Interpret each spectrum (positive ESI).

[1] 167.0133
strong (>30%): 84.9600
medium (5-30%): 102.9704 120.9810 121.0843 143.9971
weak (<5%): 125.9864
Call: Reads as inorganic or metal-containing ion. Retention time: 3.1 min.

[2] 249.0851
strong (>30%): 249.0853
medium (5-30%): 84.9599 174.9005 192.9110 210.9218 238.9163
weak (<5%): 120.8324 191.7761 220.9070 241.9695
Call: Ion formula C10H14N2NaO4+; adduct and structure open. This ion alone may not settle the call. Retention time: 3.1 min.

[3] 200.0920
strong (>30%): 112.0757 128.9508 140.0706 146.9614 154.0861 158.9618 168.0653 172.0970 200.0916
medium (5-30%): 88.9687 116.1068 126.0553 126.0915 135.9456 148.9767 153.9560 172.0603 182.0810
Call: Ion formula C9H14NO4+; adduct and structure open. Retention time: 3.2 min.

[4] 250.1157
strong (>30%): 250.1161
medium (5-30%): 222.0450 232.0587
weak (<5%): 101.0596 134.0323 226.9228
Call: Ion formula probably C10H17N3NaO3+. This ion alone may not settle the call. Retention time: 3.3 min.

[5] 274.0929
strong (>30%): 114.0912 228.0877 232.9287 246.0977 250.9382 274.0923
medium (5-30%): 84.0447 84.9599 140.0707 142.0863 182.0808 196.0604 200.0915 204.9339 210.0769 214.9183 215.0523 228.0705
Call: Ion formula C11H16NO7+; adduct and structure open. A better scan would help confirm this. Retention time: 3.3 min.
Ranked candidates for C11H17NO8 [M+H-H2O]+: 10% COC(=O)CCC(NC(CCC(=O)O)C(=O)O)C(=O)O (in silico) | 7% O=C(O)CCCC(NC(CCC(=O)O)C(=O)O)C(=O)O | 3% COC(=O)C(CCC(=O)O)NC(CCC(=O)O)C(=O)O (in silico) | 80% not listed

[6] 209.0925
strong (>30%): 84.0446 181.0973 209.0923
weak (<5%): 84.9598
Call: Ion formula C10H13N2O3+; adduct and structure open. A better scan would help confirm this. Retention time: 3.3 min.

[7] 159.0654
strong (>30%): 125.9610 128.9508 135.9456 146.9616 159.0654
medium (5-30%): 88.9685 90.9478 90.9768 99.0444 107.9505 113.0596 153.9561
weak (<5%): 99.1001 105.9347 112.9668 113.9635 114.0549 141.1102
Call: Reads as inorganic or metal-containing ion. Retention time: 3.3 min.

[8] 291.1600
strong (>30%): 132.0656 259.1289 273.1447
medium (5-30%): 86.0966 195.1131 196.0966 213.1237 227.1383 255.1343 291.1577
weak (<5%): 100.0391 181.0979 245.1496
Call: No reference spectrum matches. Formula: undetermined. Fragments with one fitting formula: 86.0966 C5H12N+. Retention time: 3.3 min.

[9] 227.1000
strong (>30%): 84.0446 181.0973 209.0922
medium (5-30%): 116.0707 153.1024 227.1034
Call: Likely formula C10H14N2O4 ([M+H]+, ion C10H15N2O4+). Class: Carboxylic acids and derivatives. Retention time: 3.4 min.

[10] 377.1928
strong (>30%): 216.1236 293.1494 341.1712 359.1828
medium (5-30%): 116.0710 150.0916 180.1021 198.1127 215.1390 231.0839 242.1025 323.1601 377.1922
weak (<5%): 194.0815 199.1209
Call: Likely formula C16H28N2O8 ([M+H]+, ion C16H29N2O8+). Class: Carboxylic acids and derivatives. Retention time: 3.4 min.
Ranked candidates for C16H28N2O8 [M+H]+: 9% CC(C)C(NCC(=O)C(O)C(O)C(O)CO)C(=O)N1CCCC1C(=O)O (in silico) | 5% CC(C)C(NCC1(O)OC(CO)C(O)C1O)C(=O)N1CCCC1C(=O)O (in silico) | 86% not listed

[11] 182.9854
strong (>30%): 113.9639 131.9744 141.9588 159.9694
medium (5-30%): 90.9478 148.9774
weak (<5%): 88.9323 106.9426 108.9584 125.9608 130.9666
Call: Reads as inorganic or metal-containing ion. Retention time: 3.4 min.

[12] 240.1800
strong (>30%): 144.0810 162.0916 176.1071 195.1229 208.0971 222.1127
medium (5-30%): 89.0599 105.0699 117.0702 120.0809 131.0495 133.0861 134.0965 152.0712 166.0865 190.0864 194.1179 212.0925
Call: Ion formula C10H26NO5+; adduct and structure open. A better scan would help confirm this. Much of the strong signal is not assigned to this ion. Retention time: 3.5 min.

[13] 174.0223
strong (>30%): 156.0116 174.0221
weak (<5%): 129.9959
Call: Tentatively 2-(1-hydroxyethyl)-1,3-thiazole-4-carboxylic acid, CC(O)c1nc(C(=O)O)cs1 (C6H7NO3S, [M+H]+). Retention time: 3.5 min.
Ranked candidates for C6H7NO3S [M+H]+: 70% 2-(1-hydroxyethyl)-1,3-thiazole-4-carboxylic acid, CC(O)c1nc(C(=O)O)cs1 | 30% not listed

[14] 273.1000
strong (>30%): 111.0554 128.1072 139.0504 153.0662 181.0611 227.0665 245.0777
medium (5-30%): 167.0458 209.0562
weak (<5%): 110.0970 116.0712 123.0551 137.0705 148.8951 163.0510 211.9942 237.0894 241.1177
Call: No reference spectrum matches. Formula: undetermined. Fragments with one fitting formula: 139.0504 C6H7N2O2+, 111.0554 C5H7N2O+. Retention time: 3.5 min.

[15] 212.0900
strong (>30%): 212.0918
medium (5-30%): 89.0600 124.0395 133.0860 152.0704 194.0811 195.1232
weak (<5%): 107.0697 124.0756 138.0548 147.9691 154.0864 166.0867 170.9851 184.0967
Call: Likely formula C10H13NO4 ([M+H]+, ion C10H14NO4+). Retention time: 3.5 min.

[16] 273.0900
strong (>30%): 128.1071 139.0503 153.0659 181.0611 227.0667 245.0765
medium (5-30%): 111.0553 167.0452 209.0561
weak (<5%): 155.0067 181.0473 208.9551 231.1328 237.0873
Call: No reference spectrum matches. Formula: undetermined. Fragments with one fitting formula: 139.0503 C6H7N2O2+, 111.0553 C5H7N2O+. Retention time: 3.6 min.

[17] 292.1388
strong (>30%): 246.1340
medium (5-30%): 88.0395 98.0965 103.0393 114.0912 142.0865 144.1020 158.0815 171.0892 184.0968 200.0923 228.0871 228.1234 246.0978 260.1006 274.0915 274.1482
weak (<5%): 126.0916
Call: Likely formula C12H21NO7 ([M+H]+, ion C12H22NO7+). Class: Carboxylic acids and derivatives. Retention time: 3.6 min.

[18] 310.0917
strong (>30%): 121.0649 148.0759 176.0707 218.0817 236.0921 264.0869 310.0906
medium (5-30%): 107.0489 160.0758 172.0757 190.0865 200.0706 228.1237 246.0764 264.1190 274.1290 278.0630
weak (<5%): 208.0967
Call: Ion formula probably C12H17NNaO7+. This ion alone may not settle the call. Retention time: 3.6 min.

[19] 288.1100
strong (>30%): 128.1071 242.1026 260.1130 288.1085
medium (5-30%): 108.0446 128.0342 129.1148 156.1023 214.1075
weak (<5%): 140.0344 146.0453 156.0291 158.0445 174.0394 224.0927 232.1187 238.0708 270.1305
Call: Ion formula probably C12H18NO7+. Retention time: 3.7 min.

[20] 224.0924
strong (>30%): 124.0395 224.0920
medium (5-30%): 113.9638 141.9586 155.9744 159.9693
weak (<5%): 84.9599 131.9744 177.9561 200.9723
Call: Ion formula probably C11H14NO4+. Retention time: 3.7 min.

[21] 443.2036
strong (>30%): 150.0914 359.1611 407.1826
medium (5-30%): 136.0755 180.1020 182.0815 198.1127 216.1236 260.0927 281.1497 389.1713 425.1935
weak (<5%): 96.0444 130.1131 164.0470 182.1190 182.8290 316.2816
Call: Likely formula C20H30N2O9 ([M+H]+, ion C20H31N2O9+). Retention time: 3.8 min.
Ranked candidates for C20H30N2O9 [M+H]+: 10% CC(C)C(NCC1(O)OCC(O)C(O)C1O)C(=O)NC(Cc1ccc(O)cc1)C(=O)O | 6% CC(C)C(NCC(=O)C(O)C(O)C(O)CO)C(=O)NC(Cc1ccc(O)cc1)C(=O)O (in silico) | 84% not listed

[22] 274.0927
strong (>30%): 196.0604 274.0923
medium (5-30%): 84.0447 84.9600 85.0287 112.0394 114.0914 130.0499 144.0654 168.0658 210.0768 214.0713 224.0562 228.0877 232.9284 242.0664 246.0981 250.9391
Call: Ion formula probably C11H16NO7+. Class: Carboxylic acids and derivatives. Retention time: 3.8 min.

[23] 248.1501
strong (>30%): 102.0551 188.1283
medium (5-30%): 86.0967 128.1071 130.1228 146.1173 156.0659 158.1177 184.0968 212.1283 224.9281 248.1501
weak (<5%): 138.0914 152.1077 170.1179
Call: Likely formula C11H21NO5 ([M+H]+, ion C11H22NO5+). Class: Carboxylic acids and derivatives. Retention time: 3.8 min.

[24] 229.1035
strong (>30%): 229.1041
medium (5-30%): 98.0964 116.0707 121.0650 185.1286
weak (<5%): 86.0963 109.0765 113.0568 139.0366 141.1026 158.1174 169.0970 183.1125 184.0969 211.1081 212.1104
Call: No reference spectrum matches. Formula: undetermined. Retention time: 3.8 min.

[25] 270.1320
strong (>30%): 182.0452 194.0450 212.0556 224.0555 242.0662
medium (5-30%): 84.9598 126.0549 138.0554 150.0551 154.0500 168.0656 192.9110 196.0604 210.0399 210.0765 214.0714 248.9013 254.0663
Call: Ion formula probably C11H21NNaO5+. A better scan would help confirm this. Much of the strong signal is not assigned to this ion. Retention time: 3.9 min.

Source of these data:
Organism or sample type: Fusarium culmorum and Serratia plymuthica
Mass spectrometer: Q-Exactive
Study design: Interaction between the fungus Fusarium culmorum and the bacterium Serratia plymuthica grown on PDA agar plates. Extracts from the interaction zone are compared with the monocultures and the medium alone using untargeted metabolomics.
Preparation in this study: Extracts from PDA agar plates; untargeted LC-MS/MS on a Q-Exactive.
Medium: PDA agar
Treatment: co-culture interaction zone
Title: Fusarium - Serratia Interaction
